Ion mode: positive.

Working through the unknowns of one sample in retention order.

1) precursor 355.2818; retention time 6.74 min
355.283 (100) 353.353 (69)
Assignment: Ion formula C19H40NaO4+; adduct and structure open. Another ion of the same compound would help confirm this.

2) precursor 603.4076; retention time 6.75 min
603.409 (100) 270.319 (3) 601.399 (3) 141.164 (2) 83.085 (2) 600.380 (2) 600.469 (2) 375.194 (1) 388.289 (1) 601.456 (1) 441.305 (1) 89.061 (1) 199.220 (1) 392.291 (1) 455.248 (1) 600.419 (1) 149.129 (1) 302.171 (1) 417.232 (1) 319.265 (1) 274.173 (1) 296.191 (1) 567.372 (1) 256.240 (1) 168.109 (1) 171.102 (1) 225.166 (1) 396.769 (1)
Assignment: Best ion formula, uncertain: C30H60NaO10+. Another ion of the same compound would help confirm this.

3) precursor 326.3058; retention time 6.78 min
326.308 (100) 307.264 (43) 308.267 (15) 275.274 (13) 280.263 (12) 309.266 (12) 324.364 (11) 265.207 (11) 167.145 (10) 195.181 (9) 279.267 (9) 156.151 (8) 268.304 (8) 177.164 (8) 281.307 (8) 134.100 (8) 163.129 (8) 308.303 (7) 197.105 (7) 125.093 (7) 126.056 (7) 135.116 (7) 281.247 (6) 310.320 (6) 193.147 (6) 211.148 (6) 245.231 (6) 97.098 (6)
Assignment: Neutral losses: C2H7N to 281.247, C2H6O to 280.263.

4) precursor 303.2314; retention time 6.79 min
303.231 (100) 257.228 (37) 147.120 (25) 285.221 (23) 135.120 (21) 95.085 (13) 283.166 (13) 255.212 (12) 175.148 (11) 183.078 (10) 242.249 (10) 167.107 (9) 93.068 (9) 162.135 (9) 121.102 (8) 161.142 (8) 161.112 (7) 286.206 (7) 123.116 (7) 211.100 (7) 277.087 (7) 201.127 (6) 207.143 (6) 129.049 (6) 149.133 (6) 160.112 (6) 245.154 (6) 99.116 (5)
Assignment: Ion formula C20H31O2+; adduct and structure open.

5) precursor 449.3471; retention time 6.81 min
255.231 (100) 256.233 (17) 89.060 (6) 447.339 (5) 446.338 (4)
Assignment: Tentatively CCCCCCCCCCCCCC(=O)OCCOCCOCCOCCOCCO or a related isomer (C24H48O7, [M+H]+). Estimated probability 0.53.
Candidates for C24H48O7 [M+H]+, with the chance of each: CCCCCCCCCCCCCC(=O)OCCOCCOCCOCCOCCO: 0.53; none of these: 0.47
Annotated peaks: 255.231 = C16H31O2+ loss of C8H18O5

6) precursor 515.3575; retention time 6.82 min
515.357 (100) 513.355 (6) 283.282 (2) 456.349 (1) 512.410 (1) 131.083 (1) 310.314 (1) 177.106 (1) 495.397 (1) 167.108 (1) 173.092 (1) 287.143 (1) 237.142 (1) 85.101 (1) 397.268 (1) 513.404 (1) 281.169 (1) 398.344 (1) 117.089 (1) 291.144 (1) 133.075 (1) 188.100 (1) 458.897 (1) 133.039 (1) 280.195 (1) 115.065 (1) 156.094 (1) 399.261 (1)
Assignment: Best ion formula, uncertain: C26H52NaO8+. This scan alone may not settle the call.

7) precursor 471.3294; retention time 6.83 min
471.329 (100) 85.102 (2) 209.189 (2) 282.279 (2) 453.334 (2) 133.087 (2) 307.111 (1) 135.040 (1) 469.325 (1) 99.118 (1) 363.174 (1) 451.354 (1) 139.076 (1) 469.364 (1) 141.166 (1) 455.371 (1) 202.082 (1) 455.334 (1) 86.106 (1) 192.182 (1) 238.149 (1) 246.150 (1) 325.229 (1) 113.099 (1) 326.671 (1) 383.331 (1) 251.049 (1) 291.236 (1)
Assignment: Ion formula C24H48NaO7+; adduct and structure open. Another ion of the same compound would help confirm this.

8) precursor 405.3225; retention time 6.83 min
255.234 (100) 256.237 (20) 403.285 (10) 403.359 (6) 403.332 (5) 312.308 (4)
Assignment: Best ion formula, uncertain: C22H45O6+. This scan alone may not settle the call.

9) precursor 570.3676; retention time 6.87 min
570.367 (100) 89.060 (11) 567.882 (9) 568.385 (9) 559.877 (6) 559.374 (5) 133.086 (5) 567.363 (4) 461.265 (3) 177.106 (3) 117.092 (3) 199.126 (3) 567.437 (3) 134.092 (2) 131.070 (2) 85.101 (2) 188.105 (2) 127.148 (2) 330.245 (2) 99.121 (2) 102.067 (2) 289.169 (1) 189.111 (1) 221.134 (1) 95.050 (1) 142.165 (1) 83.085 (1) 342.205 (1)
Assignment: Low-mass fragments fit 133.086 C6H13O3+, 127.148 C9H19+, 117.092 C6H13O2+, 85.101 C6H13+, 83.085 C6H11+.

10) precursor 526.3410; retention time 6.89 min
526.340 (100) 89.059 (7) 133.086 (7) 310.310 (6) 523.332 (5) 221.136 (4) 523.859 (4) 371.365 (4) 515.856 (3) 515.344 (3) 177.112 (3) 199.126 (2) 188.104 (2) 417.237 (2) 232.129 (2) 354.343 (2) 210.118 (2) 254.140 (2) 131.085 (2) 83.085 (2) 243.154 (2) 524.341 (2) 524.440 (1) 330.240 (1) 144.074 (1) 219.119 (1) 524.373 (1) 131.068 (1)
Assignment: Low-mass fragments fit 133.086 C6H13O3+, 131.085 C10H11+, 89.059 C4H9O2+, 83.085 C6H11+.

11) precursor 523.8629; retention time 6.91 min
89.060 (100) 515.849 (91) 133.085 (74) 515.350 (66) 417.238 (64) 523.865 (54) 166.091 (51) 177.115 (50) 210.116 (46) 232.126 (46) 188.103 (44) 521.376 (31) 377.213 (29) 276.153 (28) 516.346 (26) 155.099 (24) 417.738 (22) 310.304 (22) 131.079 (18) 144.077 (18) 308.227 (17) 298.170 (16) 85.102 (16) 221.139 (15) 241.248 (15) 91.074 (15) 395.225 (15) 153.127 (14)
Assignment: Low-mass fragments fit 153.127 C10H17O+, 144.077 C5H10N3O2+, 89.060 C4H9O2+, 85.102 C6H13+.

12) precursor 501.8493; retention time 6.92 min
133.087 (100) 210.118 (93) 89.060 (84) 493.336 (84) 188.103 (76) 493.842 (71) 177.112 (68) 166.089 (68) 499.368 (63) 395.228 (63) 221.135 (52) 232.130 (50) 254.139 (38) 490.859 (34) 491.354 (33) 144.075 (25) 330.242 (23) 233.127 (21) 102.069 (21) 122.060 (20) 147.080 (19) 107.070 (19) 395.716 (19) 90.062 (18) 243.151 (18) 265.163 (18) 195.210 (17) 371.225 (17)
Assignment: Low-mass fragments fit 122.060 C7H8NO+, 107.070 C4H11O3+, 89.060 C4H9O2+.

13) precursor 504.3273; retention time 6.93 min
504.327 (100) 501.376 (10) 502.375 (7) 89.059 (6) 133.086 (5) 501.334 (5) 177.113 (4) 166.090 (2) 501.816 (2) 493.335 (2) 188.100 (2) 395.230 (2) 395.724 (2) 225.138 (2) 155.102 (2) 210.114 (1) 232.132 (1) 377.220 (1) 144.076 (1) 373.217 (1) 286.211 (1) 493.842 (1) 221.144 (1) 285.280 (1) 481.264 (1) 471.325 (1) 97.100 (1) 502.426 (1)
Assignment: Low-mass fragments fit 133.086 C6H13O3+, 89.059 C4H9O2+.

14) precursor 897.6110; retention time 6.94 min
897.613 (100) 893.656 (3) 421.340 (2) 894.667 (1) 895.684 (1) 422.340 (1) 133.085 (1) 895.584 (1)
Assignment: Best ion formula, uncertain: C44H90NaO16+. Another ion of the same compound would help confirm this.

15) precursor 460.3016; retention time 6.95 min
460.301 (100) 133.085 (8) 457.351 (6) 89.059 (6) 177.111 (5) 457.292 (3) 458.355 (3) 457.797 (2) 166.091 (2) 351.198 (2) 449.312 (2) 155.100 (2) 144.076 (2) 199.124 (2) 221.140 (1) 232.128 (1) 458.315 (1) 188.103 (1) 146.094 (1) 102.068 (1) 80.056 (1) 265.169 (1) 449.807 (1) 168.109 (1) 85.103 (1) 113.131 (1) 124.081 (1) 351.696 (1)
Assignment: Low-mass fragments fit 144.076 C5H10N3O2+, 89.059 C4H9O2+.

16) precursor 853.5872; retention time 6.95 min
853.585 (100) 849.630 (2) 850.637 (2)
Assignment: Best ion formula, uncertain: C42H86NaO15+. Another ion of the same compound would help confirm this.

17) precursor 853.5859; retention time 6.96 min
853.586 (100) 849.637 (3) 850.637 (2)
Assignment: Best ion formula, uncertain: C42H86NaO15+. Another ion of the same compound would help confirm this.

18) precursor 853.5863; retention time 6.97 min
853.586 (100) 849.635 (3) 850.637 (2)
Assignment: Best ion formula, uncertain: C42H86NaO15+. Another ion of the same compound would help confirm this.

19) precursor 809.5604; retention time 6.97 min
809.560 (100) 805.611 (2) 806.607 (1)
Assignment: Best ion formula, uncertain: C40H82NaO14+. Another ion of the same compound would help confirm this.
